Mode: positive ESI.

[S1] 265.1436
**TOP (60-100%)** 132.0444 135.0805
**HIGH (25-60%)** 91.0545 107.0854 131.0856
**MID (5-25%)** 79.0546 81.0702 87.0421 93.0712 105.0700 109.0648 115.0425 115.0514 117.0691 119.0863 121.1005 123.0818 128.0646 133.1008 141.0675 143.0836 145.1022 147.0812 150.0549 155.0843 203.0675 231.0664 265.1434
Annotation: Composition C15H21O4+; not identified further. Elutes at 3.3 min.
Fragment ions: 79.0546 = C6H7+; 81.0702 = C6H9+; 91.0545 = C7H7+; 105.0700 = C8H9+; 107.0854 = C8H11+; 109.0648 = C7H9O+; 117.0691 = C9H9+; 119.0863 = C9H11+; 121.1005 = C9H13+; 131.0856 = C10H11+; 133.1008 = C10H13+; 135.0805 = C9H11O+; 147.0812 = C10H11O+; 265.1434 = C15H21O4+ (precursor)

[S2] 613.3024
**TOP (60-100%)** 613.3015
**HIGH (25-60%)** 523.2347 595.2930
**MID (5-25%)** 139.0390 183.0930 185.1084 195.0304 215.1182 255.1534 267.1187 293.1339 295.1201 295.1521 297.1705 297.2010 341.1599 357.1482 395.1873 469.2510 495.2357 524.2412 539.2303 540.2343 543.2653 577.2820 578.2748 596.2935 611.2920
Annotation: Ion formula probably C35H41N4O6+. Class: Tetrapyrroles and derivatives. Elutes at 3.3 min.
Fragment ions: 139.0390 = C7H7O3+; 215.1182 = C13H15N2O+; 295.1201 = C18H17NO3+•; 295.1521 = C14H21N3O4+•; 297.1705 = C17H21N4O+; 297.2010 = C12H29N2O6+; 341.1599 = C18H21N4O3+; 357.1482 = C24H21O3+; 395.1873 = C25H23N4O+; 495.2357 = C27H33N3O6+•; 540.2343 = C31H32N4O5+•; 577.2820 = C35H37N4O4+ loss of 2 H2O; 595.2930 = C35H39N4O5+ loss of H2O; 613.3015 = C35H41N4O6+ (precursor)

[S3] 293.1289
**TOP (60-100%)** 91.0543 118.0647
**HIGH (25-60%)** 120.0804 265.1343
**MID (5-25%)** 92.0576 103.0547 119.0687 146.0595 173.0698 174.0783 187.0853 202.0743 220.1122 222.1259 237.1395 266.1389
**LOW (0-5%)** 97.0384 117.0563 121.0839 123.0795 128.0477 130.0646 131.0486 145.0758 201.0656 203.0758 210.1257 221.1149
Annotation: [M+H]+ of C18H16N2O2; best candidate, uncertain: 3-benzyl-6-(phenylmethylidene)piperazine-2,5-dione, O=C1NC(Cc2ccccc2)C(=O)NC1=Cc1ccccc1. Elutes at 3.4 min.
Fragment ions: 91.0543 = C7H7+; 103.0547 = C8H7+; 118.0647 = C8H8N+; 120.0804 = C8H10N+; 130.0646 = C9H8N+; 146.0595 = C9H8NO+; 173.0698 = C10H9N2O+; 174.0783 = C10H10N2O+•; 202.0743 = C11H10N2O2+•; 220.1122 = C16H14N+ loss of C2H3NO2
Candidates for C18H16N2O2 [M+H]+, with the chance of each: 0.56 3-benzyl-6-(phenylmethylidene)piperazine-2,5-dione, O=C1NC(Cc2ccccc2)C(=O)NC1=Cc1ccccc1; 0.44 not listed

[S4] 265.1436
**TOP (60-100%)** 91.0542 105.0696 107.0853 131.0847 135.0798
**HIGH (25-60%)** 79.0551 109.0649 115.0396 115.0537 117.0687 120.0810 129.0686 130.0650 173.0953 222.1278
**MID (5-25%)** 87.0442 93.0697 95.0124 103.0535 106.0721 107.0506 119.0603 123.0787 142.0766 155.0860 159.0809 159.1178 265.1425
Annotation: Low-mass fragments fit 130.0650 C9H8N+, 120.0810 C8H10N+, 119.0603 C7H7N2+, 115.0537 C9H7+, 109.0649 C7H9O+, 107.0853 C8H11+, 105.0696 C8H9+, 103.0535 C8H7+, 95.0124 C5H3O2+, 93.0697 C7H9+, 91.0542 C7H7+, 87.0442 C4H7O2+. Commonly read as 130.0650 (indole methylene), 120.0810 (phenylalanine immonium), 91.0542 (benzyl or tropylium), though other structures fit. No formula scored well. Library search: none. Elutes at 3.4 min.

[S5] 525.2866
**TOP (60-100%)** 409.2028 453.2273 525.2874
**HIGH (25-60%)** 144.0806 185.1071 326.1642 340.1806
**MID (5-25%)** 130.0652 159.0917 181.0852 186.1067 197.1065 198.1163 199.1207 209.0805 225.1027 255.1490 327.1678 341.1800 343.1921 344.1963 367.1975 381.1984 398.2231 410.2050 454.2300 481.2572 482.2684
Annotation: Low-mass fragments fit 159.0917 C10H11N2+, 144.0806 C10H10N+, 130.0652 C9H8N+. Commonly read as 159.0917 (tryptophan immonium), 130.0652 (indole methylene), though other structures fit. No formula scored well. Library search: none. Elutes at 3.5 min.

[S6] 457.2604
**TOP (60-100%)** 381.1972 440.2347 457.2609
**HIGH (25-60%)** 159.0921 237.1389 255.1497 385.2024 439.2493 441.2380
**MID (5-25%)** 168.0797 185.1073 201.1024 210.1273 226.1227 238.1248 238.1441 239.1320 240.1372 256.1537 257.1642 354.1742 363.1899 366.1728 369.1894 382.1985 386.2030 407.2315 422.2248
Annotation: Composition C28H33N4O2+; not identified further. Elutes at 3.5 min.

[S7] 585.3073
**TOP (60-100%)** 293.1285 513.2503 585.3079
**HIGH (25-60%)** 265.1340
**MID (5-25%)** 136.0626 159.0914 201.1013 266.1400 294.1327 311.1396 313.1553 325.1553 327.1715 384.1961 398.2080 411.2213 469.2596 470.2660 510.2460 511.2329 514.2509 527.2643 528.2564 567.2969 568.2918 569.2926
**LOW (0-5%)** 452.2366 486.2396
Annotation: Precursor loses H2O to 567.2969. Low-mass fragments fit 159.0914 C10H11N2+. Commonly read as 159.0914 (tryptophan immonium), though other structures fit. No formula scored well. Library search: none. Elutes at 3.6 min.

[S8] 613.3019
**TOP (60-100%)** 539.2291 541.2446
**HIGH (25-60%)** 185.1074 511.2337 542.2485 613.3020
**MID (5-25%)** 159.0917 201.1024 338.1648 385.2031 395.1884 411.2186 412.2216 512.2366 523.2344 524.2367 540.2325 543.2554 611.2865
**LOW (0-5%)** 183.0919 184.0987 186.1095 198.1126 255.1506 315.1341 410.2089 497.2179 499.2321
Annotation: Ion formula probably C35H41N4O6+. Elutes at 3.6 min.
Fragment ions: 159.0917 = C10H11N2+; 183.0919 = C12H11N2+; 185.1074 = C12H13N2+; 201.1024 = C12H13N2O+; 338.1648 = C23H20N3+; 411.2186 = C26H27N4O+; 497.2179 = C29H29N4O4+; 511.2337 = C30H31N4O4+; 523.2344 = C31H31N4O4+ loss of C4H10O2; 539.2291 = C31H31N4O5+ loss of C4H10O; 541.2446 = C31H33N4O5+ loss of C4H8O; 613.3020 = C35H41N4O6+ (precursor)

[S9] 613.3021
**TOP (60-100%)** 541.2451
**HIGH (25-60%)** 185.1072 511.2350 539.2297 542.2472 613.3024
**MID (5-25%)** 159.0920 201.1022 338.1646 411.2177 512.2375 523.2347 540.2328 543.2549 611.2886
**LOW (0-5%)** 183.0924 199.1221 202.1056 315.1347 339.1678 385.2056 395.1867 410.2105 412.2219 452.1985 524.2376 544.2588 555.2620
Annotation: Ion formula probably C35H41N4O6+. Elutes at 3.7 min.
Fragment ions: 159.0920 = C10H11N2+; 185.1072 = C12H13N2+; 201.1022 = C12H13N2O+; 338.1646 = C23H20N3+; 395.1867 = C25H23N4O+; 541.2451 = C31H33N4O5+ loss of C4H8O; 613.3024 = C35H41N4O6+ (precursor)

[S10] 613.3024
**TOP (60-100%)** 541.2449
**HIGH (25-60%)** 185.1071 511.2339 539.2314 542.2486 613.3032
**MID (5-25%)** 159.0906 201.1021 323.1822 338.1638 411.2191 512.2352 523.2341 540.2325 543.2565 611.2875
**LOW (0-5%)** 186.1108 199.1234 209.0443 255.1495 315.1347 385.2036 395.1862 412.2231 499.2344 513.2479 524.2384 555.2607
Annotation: Ion formula probably C35H41N4O6+. Elutes at 3.7 min.
Fragment ions: 159.0906 = C10H11N2+; 185.1071 = C12H13N2+; 201.1021 = C12H13N2O+; 338.1638 = C23H20N3+; 411.2191 = C28H29NO2+•; 511.2339 = C30H31N4O4+; 523.2341 = C31H31N4O4+ loss of C4H10O2; 539.2314 = C33H33NO6+•; 541.2449 = C31H33N4O5+ loss of C4H8O; 613.3032 = C35H41N4O6+ (precursor)

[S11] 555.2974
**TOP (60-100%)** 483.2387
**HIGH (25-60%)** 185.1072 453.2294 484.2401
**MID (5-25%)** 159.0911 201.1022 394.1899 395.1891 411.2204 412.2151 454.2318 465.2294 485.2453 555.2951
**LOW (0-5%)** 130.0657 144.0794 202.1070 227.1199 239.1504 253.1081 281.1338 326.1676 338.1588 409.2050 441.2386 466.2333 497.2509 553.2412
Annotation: Ion formula probably C33H39N4O4+. Elutes at 3.8 min.
Fragment ions: 130.0657 = C9H8N+; 159.0911 = C10H11N2+; 185.1072 = C12H13N2+; 201.1022 = C12H13N2O+; 239.1504 = C11H19N4O2+; 394.1899 = C26H24N3O+; 411.2204 = C28H29NO2+•; 483.2387 = C29H31N4O3+ loss of C4H8O; 555.2951 = C33H39N4O4+ (precursor)

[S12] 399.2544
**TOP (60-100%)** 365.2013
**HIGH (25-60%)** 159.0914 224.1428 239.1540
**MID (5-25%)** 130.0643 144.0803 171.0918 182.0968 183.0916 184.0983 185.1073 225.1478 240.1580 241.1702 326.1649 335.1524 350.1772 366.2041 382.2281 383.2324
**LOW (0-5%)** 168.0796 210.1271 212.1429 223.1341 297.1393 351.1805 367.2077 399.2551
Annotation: Ion C26H31N4+, likely [M+H]+ of C26H30N4; structure open. Elutes at 3.9 min.
Fragment ions: 130.0643 = C9H8N+; 144.0803 = C10H10N+; 159.0914 = C10H11N2+; 171.0918 = C11H11N2+; 182.0968 = C13H12N+; 183.0916 = C12H11N2+; 185.1073 = C12H13N2+; 210.1271 = C15H16N+; 212.1429 = C15H18N+; 224.1428 = C16H18N+; 239.1540 = C16H19N2+; 241.1702 = C16H21N2+; 297.1393 = C21H17N2+; 326.1649 = C22H20N3+ loss of C4H11N; 382.2281 = C26H28N3+ loss of NH3; 399.2551 = C26H31N4+ (precursor)
Candidates for C26H30N4 [M+H]+, with the chance of each: 0.41 Communesin K, CC(C)=CC1c2cccc3c2C24CCN1C1NCCC12c1ccccc1NC4N3C; 0.11 c1ccc2c3c([nH]c2c1)C(CCCCC1NCCc2c1[nH]c1ccccc21)NCC3; 0.03 CC1(C)CC23c4ccccc4NC2N2C(c4[nH]c5ccccc5c4CC2(C)C)C3N1; 0.45 not listed

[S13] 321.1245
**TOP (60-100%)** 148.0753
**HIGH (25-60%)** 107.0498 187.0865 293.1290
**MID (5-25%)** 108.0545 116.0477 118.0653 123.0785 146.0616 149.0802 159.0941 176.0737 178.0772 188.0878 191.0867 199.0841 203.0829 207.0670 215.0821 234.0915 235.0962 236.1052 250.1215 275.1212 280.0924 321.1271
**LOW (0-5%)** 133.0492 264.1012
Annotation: Ion formula probably C19H17N2O3+. Elutes at 3.9 min.
Fragment ions: 107.0498 = C7H7O+; 118.0653 = C8H8N+; 148.0753 = C9H10NO+; 187.0865 = C11H11N2O+; 215.0821 = C12H11N2O2+; 234.0915 = C16H12NO+ loss of C3H5NO2; 250.1215 = C17H16NO+ loss of C2HNO2; 264.1012 = C17H14NO2+ loss of C2H3NO; 293.1290 = C18H17N2O2+ loss of CO

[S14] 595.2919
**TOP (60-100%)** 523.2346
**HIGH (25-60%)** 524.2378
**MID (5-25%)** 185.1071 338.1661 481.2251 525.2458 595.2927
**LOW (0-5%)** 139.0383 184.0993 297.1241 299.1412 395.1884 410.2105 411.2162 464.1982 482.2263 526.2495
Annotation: Ion formula probably C35H39N4O5+. Elutes at 4.0 min.
Fragment ions: 185.1071 = C12H13N2+; 523.2346 = C31H31N4O4+ loss of C4H8O; 595.2927 = C35H39N4O5+ (precursor)

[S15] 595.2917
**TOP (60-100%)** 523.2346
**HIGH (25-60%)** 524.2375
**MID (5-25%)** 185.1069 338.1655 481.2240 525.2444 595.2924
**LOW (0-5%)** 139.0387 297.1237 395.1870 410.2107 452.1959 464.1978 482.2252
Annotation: Ion formula probably C35H39N4O5+. Elutes at 4.0 min.
Fragment ions: 185.1069 = C12H13N2+; 338.1655 = C23H20N3+; 410.2107 = C28H28NO2+; 481.2240 = C29H29N4O3+; 523.2346 = C31H31N4O4+ loss of C4H8O; 595.2924 = C35H39N4O5+ (precursor)

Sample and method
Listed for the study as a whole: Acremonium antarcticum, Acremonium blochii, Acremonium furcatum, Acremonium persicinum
MS platform: impact HD
Preparation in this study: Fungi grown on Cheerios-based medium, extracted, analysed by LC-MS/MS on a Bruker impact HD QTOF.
This injection: method: LC-MS/MS, Bruker impact HD; medium: Cheerios-based medium
Dataset: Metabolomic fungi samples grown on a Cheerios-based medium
